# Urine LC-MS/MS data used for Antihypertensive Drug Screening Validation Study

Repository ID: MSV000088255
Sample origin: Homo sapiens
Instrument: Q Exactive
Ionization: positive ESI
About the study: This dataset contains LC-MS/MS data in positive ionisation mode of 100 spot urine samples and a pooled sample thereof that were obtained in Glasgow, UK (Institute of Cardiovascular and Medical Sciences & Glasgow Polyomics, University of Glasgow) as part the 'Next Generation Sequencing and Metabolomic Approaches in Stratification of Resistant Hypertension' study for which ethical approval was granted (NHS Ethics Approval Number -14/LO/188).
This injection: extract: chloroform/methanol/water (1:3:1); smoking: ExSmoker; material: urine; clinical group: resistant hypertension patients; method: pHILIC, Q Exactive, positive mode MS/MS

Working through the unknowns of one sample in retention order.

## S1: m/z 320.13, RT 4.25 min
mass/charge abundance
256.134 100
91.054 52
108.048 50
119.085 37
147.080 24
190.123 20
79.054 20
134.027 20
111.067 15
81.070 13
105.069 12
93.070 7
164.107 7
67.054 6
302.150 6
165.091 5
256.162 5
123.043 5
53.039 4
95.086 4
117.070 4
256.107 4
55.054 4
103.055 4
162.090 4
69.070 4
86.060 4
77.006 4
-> By mass alone: 164.107 C10H14NO+, 119.085 C9H11+, 93.070 C7H9+, 91.054 C7H7+, 81.070 C6H9+, 79.054 C6H7+, 67.054 C5H7+. Often a marker: 91.054 (benzyl or tropylium); isomers are possible.

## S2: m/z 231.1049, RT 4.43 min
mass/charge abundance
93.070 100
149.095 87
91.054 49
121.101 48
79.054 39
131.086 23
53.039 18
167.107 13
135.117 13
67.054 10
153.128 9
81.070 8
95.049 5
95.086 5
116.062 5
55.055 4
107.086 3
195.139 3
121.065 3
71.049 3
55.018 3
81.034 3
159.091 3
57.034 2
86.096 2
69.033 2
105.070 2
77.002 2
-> By mass alone: 167.107 C10H15O2+, 153.128 C10H17O+, 135.117 C10H15+, 121.101 C9H13+, 95.086 C7H11+, 95.049 C6H7O+, 93.070 C7H9+, 81.070 C6H9+, 79.054 C6H7+, 67.054 C5H7+, 53.039 C4H5+.

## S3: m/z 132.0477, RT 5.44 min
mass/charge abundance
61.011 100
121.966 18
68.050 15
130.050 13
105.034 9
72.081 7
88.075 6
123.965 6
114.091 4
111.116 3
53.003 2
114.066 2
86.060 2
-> By mass alone: 72.081 C4H10N+, 68.050 C4H6N+.

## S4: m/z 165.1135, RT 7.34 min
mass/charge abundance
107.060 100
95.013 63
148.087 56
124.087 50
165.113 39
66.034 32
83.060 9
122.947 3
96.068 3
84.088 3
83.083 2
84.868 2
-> By mass alone: 148.087 C8H10N3+, 124.087 C6H10N3+, 107.060 C6H7N2+, 83.060 C4H7N2+, 66.034 C4H4N+.

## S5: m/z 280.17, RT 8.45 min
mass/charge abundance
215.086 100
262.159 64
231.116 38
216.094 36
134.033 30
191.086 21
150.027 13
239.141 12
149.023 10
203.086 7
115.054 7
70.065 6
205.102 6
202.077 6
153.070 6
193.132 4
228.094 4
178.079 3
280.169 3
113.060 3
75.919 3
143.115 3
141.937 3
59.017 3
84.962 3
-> By mass alone: 153.070 C12H9+, 115.054 C9H7+, 70.065 C4H8N+.

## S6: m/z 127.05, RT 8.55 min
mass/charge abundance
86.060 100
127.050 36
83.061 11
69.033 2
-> By mass alone: 83.061 C4H7N2+.

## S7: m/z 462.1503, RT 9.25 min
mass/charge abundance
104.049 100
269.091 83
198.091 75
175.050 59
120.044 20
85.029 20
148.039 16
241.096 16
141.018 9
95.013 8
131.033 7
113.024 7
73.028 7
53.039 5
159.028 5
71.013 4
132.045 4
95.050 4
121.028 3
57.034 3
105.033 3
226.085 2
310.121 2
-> By mass alone: 120.044 C7H6NO+, 113.024 C5H5O3+, 104.049 C7H6N+, 95.013 C5H3O2+, 85.029 C4H5O2+, 73.028 C3H5O2+, 53.039 C4H5+.

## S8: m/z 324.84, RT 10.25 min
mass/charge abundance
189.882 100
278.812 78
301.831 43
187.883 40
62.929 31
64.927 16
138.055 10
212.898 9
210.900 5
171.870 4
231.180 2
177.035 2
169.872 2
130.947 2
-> Reads as inorganic or metal-containing ion. Estimated probability 0.80.
